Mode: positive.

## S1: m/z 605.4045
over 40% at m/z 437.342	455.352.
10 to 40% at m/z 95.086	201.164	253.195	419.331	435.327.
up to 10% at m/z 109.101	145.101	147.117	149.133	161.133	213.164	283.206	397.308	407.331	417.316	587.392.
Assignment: Tentatively CC1(C)CCC23COC4(C=CC5C6(C)CCC(OC7OCC(O)C(O)C7O)C(C)(CO)C6CCC5(C)C4(C)CC2O)C3C1 or a related isomer (C35H56O8, [M+H]+). Eluted at 5.8 min.
Possible structures for C35H56O8 [M+H]+ (probability): 0.15 CC1(C)CCC23COC4(C=CC5C6(C)CCC(OC7OCC(O)C(O)C7O)C(C)(CO)C6CCC5(C)C4(C)CC2O)C3C1; 0.85 other
Peak assignments: 95.086 C7H11+; 109.101 C8H13+; 145.101 C11H13+; 147.117 C11H15+; 149.133 C11H17+; 161.133 C12H17+; 201.164 C15H21+; 213.164 C16H21+; 253.195 C19H25+; 283.206 C20H27O+; 407.331 C29H43O+; 437.342 C30H45O2+; 455.352 C30H47O3+

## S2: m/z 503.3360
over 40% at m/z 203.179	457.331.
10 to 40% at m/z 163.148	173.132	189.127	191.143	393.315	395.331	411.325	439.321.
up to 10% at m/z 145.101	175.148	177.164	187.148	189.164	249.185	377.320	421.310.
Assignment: Likely Medicagenic acid, CC1(C)CCC2(C(=O)O)CCC3(C)C(=CCC4C5(C)CC(O)C(O)C(C)(C(=O)O)C5CCC43C)C2C1 or a close isomer (C30H46O6, [M+H]+). Eluted at 5.8 min.
Possible structures for C30H46O6 [M+H]+ (probability): 0.42 Medicagenic acid, CC1(C)CCC2(C(=O)O)CCC3(C)C(=CCC4C5(C)CC(O)C(O)C(C)(C(=O)O)C5CCC43C)C2C1; 0.58 other
Peak assignments: 145.101 C11H13+; 163.148 C12H19+; 173.132 C13H17+; 175.148 C13H19+; 177.164 C13H21+; 187.148 C14H19+; 189.127 C13H17O+; 189.164 C14H21+; 191.143 C13H19O+; 203.179 C15H23+; 249.185 C16H25O2+; 377.320 C28H41+; 393.315 C28H41O+; 395.331 C28H43O+; 411.325 C28H43O2+; 421.310 C29H41O2+; 439.321 C29H43O3+; 457.331 C29H45O4+

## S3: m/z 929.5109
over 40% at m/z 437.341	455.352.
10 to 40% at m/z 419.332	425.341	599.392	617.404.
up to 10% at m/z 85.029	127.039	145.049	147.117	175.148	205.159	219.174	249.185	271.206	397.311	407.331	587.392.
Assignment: Likely formula C47H76O18 ([M+H]+, ion C47H77O18+). Eluted at 5.5 min.
Peak assignments: 85.029 C4H5O2+; 127.039 C6H7O3+; 147.117 C11H15+; 175.148 C13H19+; 205.159 C14H21O+; 219.174 C15H23O+; 249.185 C16H25O2+; 271.206 C19H27O+; 397.311 C27H41O2+; 407.331 C29H43O+; 419.332 C30H43O+; 425.341 C29H45O2+; 437.341 C30H45O2+; 455.352 C30H47O3+; 617.404 C36H57O8+

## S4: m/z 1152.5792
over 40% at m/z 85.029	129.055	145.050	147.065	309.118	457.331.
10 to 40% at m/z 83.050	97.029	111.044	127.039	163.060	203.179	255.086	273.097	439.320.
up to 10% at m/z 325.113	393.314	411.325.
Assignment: Tentatively CC1OC(OC2C(CO)OC(OCC3OC(OC4C(OC(=O)C56CCC(C)(C)CC5C5=CCC7C8(C)CC(O)C(O)C(C)(C(=O)O)C8CCC7(C)C5(C)CC6)OC(CO)C(O)C4O)C(O)C(O)C3O)C(O)C2O)C(O)C(O)C1O or a related isomer (C54H86O25, [M+NH4]+). Eluted at 5.7 min.
Peak assignments: 83.050 C5H7O+; 85.029 C4H5O2+; 97.029 C5H5O2+; 111.044 C6H7O2+; 127.039 C6H7O3+; 129.055 C6H9O3+; 147.065 C6H11O4+; 163.060 C6H11O5+; 203.179 C15H23+; 255.086 C12H15O6+; 273.097 C12H17O7+; 309.118 C12H21O9+; 325.113 C12H21O10+; 411.325 C28H43O2+; 439.320 C29H43O3+; 457.331 C29H45O4+

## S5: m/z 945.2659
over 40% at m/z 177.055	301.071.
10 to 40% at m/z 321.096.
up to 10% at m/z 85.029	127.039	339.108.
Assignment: Ion formula probably C44H49O23+. Eluted at 5.6 min.
Peak assignments: 177.055 C10H9O3+; 301.071 C16H13O6+; 321.096 C16H17O7+; 339.108 C16H19O8+

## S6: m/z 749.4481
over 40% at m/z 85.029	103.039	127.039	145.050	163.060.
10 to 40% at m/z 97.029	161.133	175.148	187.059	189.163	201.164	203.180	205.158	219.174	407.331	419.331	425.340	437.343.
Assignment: Ion formula probably C41H65O12+. Eluted at 5.7 min.
Peak assignments: 85.029 C4H5O2+; 97.029 C5H5O2+; 103.039 C4H7O3+; 127.039 C6H7O3+; 161.133 C12H17+; 163.060 C6H11O5+; 175.148 C13H19+; 189.163 C14H21+; 201.164 C15H21+; 203.180 C15H23+; 205.158 C14H21O+; 219.174 C15H23O+; 407.331 C29H43O+; 419.331 C30H43O+; 437.343 C30H45O2+

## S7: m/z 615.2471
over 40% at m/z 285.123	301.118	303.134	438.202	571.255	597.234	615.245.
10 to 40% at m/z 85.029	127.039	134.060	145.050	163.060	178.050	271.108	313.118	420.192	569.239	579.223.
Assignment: Likely formula C33H34N4O8 ([M+H]+, ion C33H35N4O8+). Class: Tetrapyrroles and derivatives. Eluted at 5.8 min.
Peak assignments: 85.029 C4H5O2+; 127.039 C6H7O3+; 134.060 C8H8NO+; 163.060 C6H11O5+; 178.050 C9H8NO3+; 271.108 C15H15N2O3+; 285.123 C16H17N2O3+; 301.118 C16H17N2O4+; 303.134 C16H19N2O4+; 313.118 C17H17N2O4+; 420.192 C24H26N3O4+; 438.202 C24H28N3O5+; 569.239 C32H33N4O6+; 571.255 C32H35N4O6+; 579.223 C33H31N4O6+; 597.234 C33H33N4O7+; 615.245 C33H35N4O8+ precursor

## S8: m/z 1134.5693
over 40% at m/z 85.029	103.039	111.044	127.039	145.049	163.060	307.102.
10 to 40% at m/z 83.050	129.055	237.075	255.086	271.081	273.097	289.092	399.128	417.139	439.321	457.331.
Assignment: Tentatively CC1(C)CCC2(C(=O)OC3OC(COC4OC(COC(=O)CC(C)(O)CC(=O)O)C(O)C(O)C4O)C(O)C(O)C3O)CCC3(C)C(=CCC4C5(C)CCC(OC6OC(CO)C(O)C(O)C6O)C(C)(C(=O)O)C5CCC43C)C2C1 or a related isomer (C54H84O24, [M+NH4]+). Eluted at 5.8 min.
Peak assignments: 83.050 C5H7O+; 85.029 C4H5O2+; 103.039 C4H7O3+; 111.044 C6H7O2+; 127.039 C6H7O3+; 129.055 C6H9O3+; 163.060 C6H11O5+; 237.075 C12H13O5+; 255.086 C12H15O6+; 271.081 C12H15O7+; 273.097 C12H17O7+; 289.092 C12H17O8+; 307.102 C12H19O9+; 399.128 C18H23O10+; 417.139 C18H25O11+; 439.321 C29H43O3+; 457.331 C29H45O4+

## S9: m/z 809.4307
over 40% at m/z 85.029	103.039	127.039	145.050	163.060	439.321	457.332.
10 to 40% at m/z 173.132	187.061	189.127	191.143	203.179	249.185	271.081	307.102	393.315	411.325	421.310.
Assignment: Likely formula C42H64O15 ([M+H]+, ion C42H65O15+). Eluted at 5.8 min.
Peak assignments: 85.029 C4H5O2+; 103.039 C4H7O3+; 127.039 C6H7O3+; 163.060 C6H11O5+; 173.132 C13H17+; 187.061 C8H11O5+; 189.127 C13H17O+; 191.143 C13H19O+; 203.179 C15H23+; 249.185 C16H25O2+; 271.081 C12H15O7+; 307.102 C12H19O9+; 393.315 C28H41O+; 411.325 C28H43O2+; 421.310 C29H41O2+; 439.321 C29H43O3+; 457.332 C29H45O4+

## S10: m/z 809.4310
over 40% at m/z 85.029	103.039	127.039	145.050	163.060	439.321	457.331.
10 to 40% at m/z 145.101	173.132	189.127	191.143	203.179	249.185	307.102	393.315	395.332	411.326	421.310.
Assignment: Likely formula C42H64O15 ([M+H]+, ion C42H65O15+). Eluted at 5.8 min.
Peak assignments: 85.029 C4H5O2+; 103.039 C4H7O3+; 127.039 C6H7O3+; 145.101 C11H13+; 163.060 C6H11O5+; 173.132 C13H17+; 189.127 C13H17O+; 191.143 C13H19O+; 203.179 C15H23+; 249.185 C16H25O2+; 307.102 C12H19O9+; 393.315 C28H41O+; 395.332 C28H43O+; 411.326 C28H43O2+; 421.310 C29H41O2+; 439.321 C29H43O3+; 457.331 C29H45O4+

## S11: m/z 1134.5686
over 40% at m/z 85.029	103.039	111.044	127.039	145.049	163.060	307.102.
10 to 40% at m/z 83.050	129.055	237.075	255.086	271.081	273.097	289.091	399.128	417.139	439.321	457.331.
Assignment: Tentatively CC1(C)CCC2(C(=O)OC3OC(COC4OC(COC(=O)CC(C)(O)CC(=O)O)C(O)C(O)C4O)C(O)C(O)C3O)CCC3(C)C(=CCC4C5(C)CCC(OC6OC(CO)C(O)C(O)C6O)C(C)(C(=O)O)C5CCC43C)C2C1 or a related isomer (C54H84O24, [M+NH4]+). Eluted at 5.8 min.
Peak assignments: 83.050 C5H7O+; 85.029 C4H5O2+; 103.039 C4H7O3+; 111.044 C6H7O2+; 127.039 C6H7O3+; 129.055 C6H9O3+; 163.060 C6H11O5+; 237.075 C12H13O5+; 255.086 C12H15O6+; 271.081 C12H15O7+; 273.097 C12H17O7+; 289.091 C12H17O8+; 307.102 C12H19O9+; 399.128 C18H23O10+; 417.139 C18H25O11+; 439.321 C29H43O3+; 457.331 C29H45O4+

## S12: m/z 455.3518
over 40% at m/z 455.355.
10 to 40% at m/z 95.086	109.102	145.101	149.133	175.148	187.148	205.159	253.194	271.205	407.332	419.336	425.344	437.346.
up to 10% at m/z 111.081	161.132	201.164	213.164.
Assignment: Ion formula C30H47O3+; adduct and structure open. Eluted at 5.8 min.
Peak assignments: 95.086 C7H11+; 109.102 C8H13+; 111.081 C7H11O+; 145.101 C11H13+; 149.133 C11H17+; 161.132 C12H17+; 175.148 C13H19+; 187.148 C14H19+; 201.164 C15H21+; 205.159 C14H21O+; 213.164 C16H21+; 271.205 C19H27O+; 407.332 C29H43O+; 425.344 C29H45O2+; 455.355 C30H47O3+ precursor

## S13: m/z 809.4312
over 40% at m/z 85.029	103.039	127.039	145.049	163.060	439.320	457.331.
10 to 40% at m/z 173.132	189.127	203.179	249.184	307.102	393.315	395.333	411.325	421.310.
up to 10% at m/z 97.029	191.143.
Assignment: Likely formula C42H64O15 ([M+H]+, ion C42H65O15+). Eluted at 5.8 min.
Peak assignments: 85.029 C4H5O2+; 97.029 C5H5O2+; 103.039 C4H7O3+; 127.039 C6H7O3+; 163.060 C6H11O5+; 173.132 C13H17+; 189.127 C13H17O+; 191.143 C13H19O+; 203.179 C15H23+; 249.184 C16H25O2+; 307.102 C12H19O9+; 393.315 C28H41O+; 395.333 C28H43O+; 411.325 C28H43O2+; 421.310 C29H41O2+; 439.320 C29H43O3+; 457.331 C29H45O4+

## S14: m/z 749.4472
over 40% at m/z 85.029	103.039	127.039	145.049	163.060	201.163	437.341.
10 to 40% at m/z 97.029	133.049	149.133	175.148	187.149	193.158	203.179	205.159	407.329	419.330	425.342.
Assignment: Ion formula probably C41H65O12+. Eluted at 5.7 min.
Peak assignments: 85.029 C4H5O2+; 97.029 C5H5O2+; 103.039 C4H7O3+; 127.039 C6H7O3+; 133.049 C5H9O4+; 149.133 C11H17+; 163.060 C6H11O5+; 175.148 C13H19+; 187.149 C14H19+; 203.179 C15H23+; 205.159 C14H21O+; 419.330 C30H43O+; 425.342 C29H45O2+; 437.341 C30H45O2+

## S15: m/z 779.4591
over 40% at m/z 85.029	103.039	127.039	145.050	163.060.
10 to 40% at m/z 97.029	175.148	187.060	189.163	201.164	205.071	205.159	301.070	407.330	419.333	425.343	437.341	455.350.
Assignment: Ion formula probably C42H67O13+. Eluted at 5.6 min.
Peak assignments: 85.029 C4H5O2+; 97.029 C5H5O2+; 103.039 C4H7O3+; 127.039 C6H7O3+; 163.060 C6H11O5+; 175.148 C13H19+; 187.060 C8H11O5+; 189.163 C14H21+; 201.164 C15H21+; 205.071 C8H13O6+; 205.159 C14H21O+; 301.070 C16H13O6+; 419.333 C30H43O+; 425.343 C29H45O2+; 437.341 C30H45O2+

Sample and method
Species: Anthyllis vulneraria
Mass spectrometer: Orbitrap Fusion
Setting: botanical garden, adult live plants
Dataset: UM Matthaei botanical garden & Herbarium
